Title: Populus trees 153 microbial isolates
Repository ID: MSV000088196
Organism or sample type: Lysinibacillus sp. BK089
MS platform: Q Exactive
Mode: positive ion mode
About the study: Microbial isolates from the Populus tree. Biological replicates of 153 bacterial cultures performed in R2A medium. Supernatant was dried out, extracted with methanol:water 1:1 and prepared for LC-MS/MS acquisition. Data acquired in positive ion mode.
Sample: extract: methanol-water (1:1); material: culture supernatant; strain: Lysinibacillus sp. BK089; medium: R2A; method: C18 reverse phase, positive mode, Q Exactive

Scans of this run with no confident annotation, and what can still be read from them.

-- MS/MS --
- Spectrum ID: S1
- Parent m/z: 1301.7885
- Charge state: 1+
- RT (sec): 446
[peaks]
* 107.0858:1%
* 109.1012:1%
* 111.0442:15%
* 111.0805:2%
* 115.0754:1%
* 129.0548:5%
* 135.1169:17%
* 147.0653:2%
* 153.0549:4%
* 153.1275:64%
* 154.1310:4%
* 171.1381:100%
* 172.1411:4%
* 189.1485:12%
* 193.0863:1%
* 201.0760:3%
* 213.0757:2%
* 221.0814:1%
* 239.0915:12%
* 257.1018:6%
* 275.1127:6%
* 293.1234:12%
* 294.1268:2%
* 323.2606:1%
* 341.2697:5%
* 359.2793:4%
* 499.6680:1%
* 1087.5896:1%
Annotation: Tentatively Rha-Rha-C10-C10, CCCCCCCC(CC(=O)O)OC(=O)CC(CCCCCCC)OC1OC(C)C(O)C(O)C1OC1OC(C)C(O)C(O)C1O or a related isomer (C32H58O13, [2M+H]+). Class: Fatty Acyls. This ion alone may not settle the call. Estimated probability 0.52.
Fragment ions: 341.2697 = C20H37O4+; 293.1234 = C12H21O8+; 275.1127 = C12H19O7+; 257.1018 = C12H17O6+; 239.0915 = C12H15O5+; 189.1485 = C10H21O3+; 171.1381 = C10H19O2+; 153.1275 = C10H17O+; 153.0549 = C8H9O3+; 135.1169 = C10H15+; 129.0548 = C6H9O3+; 111.0442 = C6H7O2+

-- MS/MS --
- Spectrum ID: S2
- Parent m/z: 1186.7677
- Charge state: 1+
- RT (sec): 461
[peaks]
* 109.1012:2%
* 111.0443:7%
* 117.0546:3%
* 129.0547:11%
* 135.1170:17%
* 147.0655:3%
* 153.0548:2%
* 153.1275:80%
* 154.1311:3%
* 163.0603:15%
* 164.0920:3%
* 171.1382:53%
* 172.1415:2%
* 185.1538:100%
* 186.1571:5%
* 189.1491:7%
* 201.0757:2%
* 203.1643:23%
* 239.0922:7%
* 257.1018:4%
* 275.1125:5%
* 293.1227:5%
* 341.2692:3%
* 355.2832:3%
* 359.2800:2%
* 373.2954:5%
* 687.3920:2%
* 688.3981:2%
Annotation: By mass alone: 171.1382 C10H19O2+, 163.0603 C6H11O5+, 153.1275 C10H17O+, 135.1170 C10H15+, 129.0547 C6H9O3+, 111.0443 C6H7O2+. Often a marker: 163.0603 (hexose oxonium); isomers are possible.

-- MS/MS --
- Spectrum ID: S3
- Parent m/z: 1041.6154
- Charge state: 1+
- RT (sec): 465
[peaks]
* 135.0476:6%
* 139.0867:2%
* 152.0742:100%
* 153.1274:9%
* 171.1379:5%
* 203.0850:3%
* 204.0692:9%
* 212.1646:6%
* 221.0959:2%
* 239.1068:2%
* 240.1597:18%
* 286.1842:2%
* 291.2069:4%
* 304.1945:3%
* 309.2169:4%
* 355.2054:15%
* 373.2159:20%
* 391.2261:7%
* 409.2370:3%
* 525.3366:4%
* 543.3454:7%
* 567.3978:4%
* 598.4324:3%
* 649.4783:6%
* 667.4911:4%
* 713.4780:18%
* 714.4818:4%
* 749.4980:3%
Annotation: By mass alone: 171.1379 C10H19O2+, 153.1274 C10H17O+.

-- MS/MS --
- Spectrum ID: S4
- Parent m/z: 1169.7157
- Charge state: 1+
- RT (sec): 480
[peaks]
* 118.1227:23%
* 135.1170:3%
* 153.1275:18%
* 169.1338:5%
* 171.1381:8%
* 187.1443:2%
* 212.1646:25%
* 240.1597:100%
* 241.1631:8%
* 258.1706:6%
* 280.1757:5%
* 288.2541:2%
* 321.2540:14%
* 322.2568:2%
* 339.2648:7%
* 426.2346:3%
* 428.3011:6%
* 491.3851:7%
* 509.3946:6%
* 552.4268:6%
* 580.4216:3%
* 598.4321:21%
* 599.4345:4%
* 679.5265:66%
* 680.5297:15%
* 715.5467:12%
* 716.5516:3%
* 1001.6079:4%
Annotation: By mass alone: 171.1381 C10H19O2+, 153.1275 C10H17O+, 118.1227 C6H16NO+.

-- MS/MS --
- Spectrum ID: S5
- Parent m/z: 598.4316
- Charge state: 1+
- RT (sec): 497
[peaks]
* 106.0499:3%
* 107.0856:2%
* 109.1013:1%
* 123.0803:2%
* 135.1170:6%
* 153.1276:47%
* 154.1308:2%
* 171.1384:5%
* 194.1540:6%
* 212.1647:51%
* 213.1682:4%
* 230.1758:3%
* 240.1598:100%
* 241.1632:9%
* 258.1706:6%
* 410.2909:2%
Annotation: Best ion formula, uncertain: C33H60NO8+. Class: Carboxylic acids and derivatives. Estimated probability 0.82.
Fragment ions: 258.1706 = C13H24NO4+; 240.1598 = C13H22NO3+; 212.1647 = C12H22NO2+; 194.1540 = C12H20NO+; 171.1384 = C10H19O2+; 153.1276 = C10H17O+; 135.1170 = C10H15+

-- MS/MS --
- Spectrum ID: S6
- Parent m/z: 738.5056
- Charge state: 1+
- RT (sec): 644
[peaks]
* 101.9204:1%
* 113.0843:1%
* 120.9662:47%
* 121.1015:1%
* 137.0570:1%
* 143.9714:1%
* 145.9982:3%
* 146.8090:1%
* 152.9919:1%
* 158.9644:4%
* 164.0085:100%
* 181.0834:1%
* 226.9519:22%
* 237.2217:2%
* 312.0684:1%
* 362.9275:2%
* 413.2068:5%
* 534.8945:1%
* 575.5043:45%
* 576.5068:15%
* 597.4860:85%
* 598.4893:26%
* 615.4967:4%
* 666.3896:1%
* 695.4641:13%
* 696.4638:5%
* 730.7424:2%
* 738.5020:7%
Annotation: Ion C39H74NNaO8P+, likely [M+Na]+ of C39H74NO8P; structure open. Class: Glycerophospholipids. Estimated probability 0.93.
Fragment ions: 738.5020 = C39H74NNaO8P+ precursor; 695.4641 = C37H69NaO8P+ loss of C2H5N; 575.5043 = C37H67O4+ loss of C2H7NNaO4P; 413.2068 = C19H35NaO6P+; 164.0085 = C2H8NNaO4P+
